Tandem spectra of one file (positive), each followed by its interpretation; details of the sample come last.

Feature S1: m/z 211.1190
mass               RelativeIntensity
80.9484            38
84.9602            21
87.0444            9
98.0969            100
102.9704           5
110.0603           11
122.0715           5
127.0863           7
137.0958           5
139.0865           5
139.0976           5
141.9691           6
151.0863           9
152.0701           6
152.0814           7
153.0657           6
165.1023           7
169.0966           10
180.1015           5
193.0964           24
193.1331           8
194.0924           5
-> Ion formula probably C9H15N4O2+. This spectrum alone may not be enough to confirm it. (p = 0.77). It comes off at 50 s.
Possible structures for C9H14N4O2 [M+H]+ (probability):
- Cc1ncc(CNC(=O)C(C)O)c(N)n1 (in silico): 0.14
- none of these: 0.86
Peak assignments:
- m/z 194.0924 C9H12N3O2+
- m/z 169.0966 C8H13N2O2+
- m/z 153.0657 C7H9N2O2+
- m/z 152.0814 C7H10N3O+
- m/z 152.0701 C8H10NO2+
- m/z 151.0863 C8H11N2O+
- m/z 139.0976 C6H11N4+
- m/z 139.0865 C7H11N2O+
- m/z 127.0863 C6H11N2O+
- m/z 122.0715 C6H8N3+
- m/z 110.0603 C6H8NO+
- m/z 98.0969 C6H12N+
- m/z 87.0444 C4H7O2+

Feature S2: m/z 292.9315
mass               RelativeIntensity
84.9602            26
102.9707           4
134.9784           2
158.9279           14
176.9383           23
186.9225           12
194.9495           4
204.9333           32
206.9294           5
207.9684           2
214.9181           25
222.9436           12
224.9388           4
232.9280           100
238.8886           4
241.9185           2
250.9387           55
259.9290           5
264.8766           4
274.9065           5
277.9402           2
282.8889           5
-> Reads as inorganic or metal-containing ion. (p = 0.80). It comes off at 44 s.

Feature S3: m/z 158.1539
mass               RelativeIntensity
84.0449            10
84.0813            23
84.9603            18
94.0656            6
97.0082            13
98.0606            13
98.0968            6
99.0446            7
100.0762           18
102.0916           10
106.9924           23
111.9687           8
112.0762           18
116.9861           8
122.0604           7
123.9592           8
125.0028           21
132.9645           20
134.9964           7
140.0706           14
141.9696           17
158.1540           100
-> Ion formula probably C9H20NO+. It comes off at 51 s.

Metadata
Source given for the study: environmental samples
Instrument: Q Exactive
Study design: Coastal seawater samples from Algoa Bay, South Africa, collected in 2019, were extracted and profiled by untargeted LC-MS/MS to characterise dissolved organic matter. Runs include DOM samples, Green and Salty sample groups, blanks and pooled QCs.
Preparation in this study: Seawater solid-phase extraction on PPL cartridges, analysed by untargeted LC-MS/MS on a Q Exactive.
Extract: PPL solid-phase extraction
Material: coastal sea water DOM
Title: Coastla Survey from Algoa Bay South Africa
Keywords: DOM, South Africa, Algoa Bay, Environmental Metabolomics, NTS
